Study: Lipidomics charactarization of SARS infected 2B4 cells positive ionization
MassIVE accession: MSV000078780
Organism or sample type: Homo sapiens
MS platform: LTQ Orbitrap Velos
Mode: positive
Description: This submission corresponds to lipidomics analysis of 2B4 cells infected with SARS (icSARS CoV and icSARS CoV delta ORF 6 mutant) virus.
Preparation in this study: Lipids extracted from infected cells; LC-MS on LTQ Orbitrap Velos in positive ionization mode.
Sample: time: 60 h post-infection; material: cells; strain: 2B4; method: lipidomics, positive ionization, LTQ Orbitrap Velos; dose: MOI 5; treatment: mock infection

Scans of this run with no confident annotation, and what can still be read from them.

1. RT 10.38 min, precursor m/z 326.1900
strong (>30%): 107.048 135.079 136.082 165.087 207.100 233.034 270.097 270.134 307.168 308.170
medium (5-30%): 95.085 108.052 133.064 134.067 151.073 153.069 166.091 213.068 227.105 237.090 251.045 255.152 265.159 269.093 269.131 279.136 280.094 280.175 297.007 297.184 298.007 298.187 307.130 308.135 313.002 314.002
By mass alone: 135.079 C9H11O+, 107.048 C7H7O+, 95.085 C7H11+. No formula scored well. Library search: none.

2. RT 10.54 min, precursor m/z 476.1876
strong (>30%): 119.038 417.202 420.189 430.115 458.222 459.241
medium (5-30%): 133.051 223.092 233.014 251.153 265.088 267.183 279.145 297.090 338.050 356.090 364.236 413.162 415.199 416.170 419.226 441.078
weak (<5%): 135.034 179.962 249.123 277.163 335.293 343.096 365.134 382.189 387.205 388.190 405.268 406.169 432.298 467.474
Tentative composition C24H30NO9+. A better scan would help confirm this. Much of the strong signal is not assigned to this ion.

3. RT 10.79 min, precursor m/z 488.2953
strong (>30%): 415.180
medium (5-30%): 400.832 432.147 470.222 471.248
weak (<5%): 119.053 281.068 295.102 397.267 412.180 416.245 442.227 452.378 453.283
Tentative composition C28H42NO6+. A better scan would help confirm this. Much of the strong signal is not assigned to this ion.

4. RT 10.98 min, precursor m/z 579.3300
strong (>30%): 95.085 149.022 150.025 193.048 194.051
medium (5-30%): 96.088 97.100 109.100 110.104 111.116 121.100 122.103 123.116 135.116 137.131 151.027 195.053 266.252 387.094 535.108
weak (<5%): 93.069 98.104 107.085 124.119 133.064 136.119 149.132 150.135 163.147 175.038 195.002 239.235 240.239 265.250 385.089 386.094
By mass alone: 137.131 C10H17+, 135.116 C10H15+, 123.116 C9H15+, 121.100 C9H13+, 111.116 C8H15+, 109.100 C8H13+, 97.100 C7H13+, 95.085 C7H11+. No formula scored well. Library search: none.

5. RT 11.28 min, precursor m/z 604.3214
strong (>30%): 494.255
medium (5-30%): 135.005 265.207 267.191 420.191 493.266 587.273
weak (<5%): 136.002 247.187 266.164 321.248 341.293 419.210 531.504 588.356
Composition C36H46NO7+; not identified further. A better scan would help confirm this.

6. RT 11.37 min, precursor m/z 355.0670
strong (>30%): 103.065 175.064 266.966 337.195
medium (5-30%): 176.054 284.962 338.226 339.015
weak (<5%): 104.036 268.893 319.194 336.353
Reads as siloxane background ion. A better scan would help confirm this.

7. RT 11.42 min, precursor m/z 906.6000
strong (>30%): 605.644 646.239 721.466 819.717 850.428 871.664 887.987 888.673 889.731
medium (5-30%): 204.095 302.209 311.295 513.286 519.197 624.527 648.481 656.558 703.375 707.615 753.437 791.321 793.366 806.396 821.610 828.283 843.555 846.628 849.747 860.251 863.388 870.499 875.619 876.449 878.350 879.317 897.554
Tentative composition C47H89NO13P+.

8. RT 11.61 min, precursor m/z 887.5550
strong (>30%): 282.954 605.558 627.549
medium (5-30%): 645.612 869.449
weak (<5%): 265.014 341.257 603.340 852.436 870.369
Tentative composition C47H84O13P+. A better scan would help confirm this.
Peaks: 645.612 C43H81O3+ | 627.549 C38H75O6+ | 605.558 C36H78O4P+

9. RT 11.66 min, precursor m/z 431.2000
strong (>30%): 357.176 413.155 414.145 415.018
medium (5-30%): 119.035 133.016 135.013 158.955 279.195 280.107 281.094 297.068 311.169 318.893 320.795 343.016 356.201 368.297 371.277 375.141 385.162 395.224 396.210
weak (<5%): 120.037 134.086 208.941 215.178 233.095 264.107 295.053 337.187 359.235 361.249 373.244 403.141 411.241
Tentative composition C22H32NaO7+. A better scan would help confirm this. Much of the strong signal is not assigned to this ion.

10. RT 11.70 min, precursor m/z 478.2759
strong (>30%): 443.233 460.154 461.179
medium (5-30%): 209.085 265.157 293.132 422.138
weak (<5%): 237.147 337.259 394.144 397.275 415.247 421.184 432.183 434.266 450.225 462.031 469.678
Composition C26H40NO7+; not identified further. A better scan would help confirm this.

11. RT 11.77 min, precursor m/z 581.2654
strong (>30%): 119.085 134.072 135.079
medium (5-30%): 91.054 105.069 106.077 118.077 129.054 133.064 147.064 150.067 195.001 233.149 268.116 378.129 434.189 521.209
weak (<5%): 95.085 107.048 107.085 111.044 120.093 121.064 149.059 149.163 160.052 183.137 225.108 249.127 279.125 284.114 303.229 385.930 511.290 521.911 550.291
By mass alone: 147.064 C6H11O4+, 135.079 C9H11O+, 129.054 C6H9O3+, 119.085 C9H11+, 105.069 C8H9+, 91.054 C7H7+. Tentative formulas, best first: C28H41N2O11+, score 0.30. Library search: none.

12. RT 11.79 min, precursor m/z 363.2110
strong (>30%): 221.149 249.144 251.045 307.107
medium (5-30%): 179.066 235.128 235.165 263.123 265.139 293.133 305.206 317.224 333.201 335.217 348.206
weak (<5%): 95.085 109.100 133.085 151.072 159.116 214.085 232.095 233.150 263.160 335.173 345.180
Mass differences fit CO to 335.217, CH2O to 333.201. No formula scored well. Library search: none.

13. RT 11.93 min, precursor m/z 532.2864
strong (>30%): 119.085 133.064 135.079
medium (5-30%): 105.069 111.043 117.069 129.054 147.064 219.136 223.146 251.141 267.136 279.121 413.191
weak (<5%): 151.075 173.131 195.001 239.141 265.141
Tentative formulas, best first: C29H42NO8+, score 0.86. Under C29H42NO8+: main product ions: 413.191 C24H29O6+, 279.121 C15H19O5+, 267.136 C18H19O2+, 251.141 C18H19O+, 239.141 C17H19O+, 223.146 C17H19+, 219.136 C14H19O2+, 147.064 C6H11O4+, 135.079 C9H11O+, 133.064 C9H9O+, 129.054 C6H9O3+, 119.085 C9H11+, 117.069 C9H9+, 111.043 C6H7O2+, 105.069 C8H9+. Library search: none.

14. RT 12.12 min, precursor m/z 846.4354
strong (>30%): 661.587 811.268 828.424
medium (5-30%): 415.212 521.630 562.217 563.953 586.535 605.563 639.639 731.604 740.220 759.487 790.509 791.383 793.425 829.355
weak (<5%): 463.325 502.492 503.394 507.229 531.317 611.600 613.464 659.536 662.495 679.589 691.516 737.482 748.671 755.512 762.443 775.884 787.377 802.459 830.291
Tentative composition C48H64NO12+. This ion alone may not settle the call. Much of the strong signal is not assigned to this ion.

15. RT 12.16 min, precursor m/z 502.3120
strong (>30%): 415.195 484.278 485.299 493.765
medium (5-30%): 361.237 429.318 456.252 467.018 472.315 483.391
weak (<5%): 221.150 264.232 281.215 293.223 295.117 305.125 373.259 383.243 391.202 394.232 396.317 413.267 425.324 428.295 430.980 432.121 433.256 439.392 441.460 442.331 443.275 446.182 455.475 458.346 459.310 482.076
Tentative composition C29H44NO6+. A better scan would help confirm this. Much of the strong signal is not assigned to this ion.

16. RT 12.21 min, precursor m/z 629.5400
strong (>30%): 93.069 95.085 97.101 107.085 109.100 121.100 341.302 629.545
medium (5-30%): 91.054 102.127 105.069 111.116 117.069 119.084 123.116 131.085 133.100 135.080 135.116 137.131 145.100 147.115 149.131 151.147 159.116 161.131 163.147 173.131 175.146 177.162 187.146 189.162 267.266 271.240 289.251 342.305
By mass alone: 173.131 C13H17+, 163.147 C12H19+, 161.131 C12H17+, 159.116 C12H15+, 151.147 C11H19+, 149.131 C11H17+, 147.115 C11H15+, 145.100 C11H13+, 137.131 C10H17+, 135.116 C10H15+, 135.080 C9H11O+, 133.100 C10H13+, 131.085 C10H11+, 123.116 C9H15+, 121.100 C9H13+, 119.084 C9H11+, 117.069 C9H9+, 111.116 C8H15+, 109.100 C8H13+, 107.085 C8H11+, 105.069 C8H9+, 102.127 C6H16N+, 97.101 C7H13+, 95.085 C7H11+, 93.069 C7H9+, 91.054 C7H7+. Commonly read as 91.054 (benzyl or tropylium), though other structures fit. Tentative formulas, best first: C36H73N2O6+, score 0.47. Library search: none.
